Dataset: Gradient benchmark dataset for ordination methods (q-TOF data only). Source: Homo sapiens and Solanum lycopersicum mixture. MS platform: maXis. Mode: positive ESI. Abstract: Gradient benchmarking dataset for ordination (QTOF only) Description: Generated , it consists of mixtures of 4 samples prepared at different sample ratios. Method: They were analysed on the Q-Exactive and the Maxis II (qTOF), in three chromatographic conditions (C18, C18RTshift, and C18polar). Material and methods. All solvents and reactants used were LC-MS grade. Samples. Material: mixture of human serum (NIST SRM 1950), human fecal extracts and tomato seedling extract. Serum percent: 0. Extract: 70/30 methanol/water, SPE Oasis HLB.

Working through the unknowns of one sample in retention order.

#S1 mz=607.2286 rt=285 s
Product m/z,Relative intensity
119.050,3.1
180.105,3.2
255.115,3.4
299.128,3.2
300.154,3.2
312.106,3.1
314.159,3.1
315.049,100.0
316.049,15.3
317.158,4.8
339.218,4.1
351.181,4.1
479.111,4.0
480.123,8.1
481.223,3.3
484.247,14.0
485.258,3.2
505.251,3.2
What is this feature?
Formula candidates: C29H39N2O10S+, score 0.08. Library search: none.

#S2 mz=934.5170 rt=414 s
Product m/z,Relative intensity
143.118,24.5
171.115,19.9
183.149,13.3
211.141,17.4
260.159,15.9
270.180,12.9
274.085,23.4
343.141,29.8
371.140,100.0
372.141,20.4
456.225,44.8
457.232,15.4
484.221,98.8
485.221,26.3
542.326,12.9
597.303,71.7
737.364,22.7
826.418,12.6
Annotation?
Small ions: 143.118 C7H15N2O+. No formula scored well. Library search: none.

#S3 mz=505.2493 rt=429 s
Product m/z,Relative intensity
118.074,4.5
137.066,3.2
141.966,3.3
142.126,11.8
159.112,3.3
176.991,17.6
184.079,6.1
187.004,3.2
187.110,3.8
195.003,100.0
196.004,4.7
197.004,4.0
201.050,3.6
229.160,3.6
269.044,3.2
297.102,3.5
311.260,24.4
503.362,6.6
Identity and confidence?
A weak lead: LPG 16:1, C22H43O9P, [M+Na]+. A better scan would help confirm this.
Peak formulas, by exact mass: m/z 195.003 C3H9NaO6P+
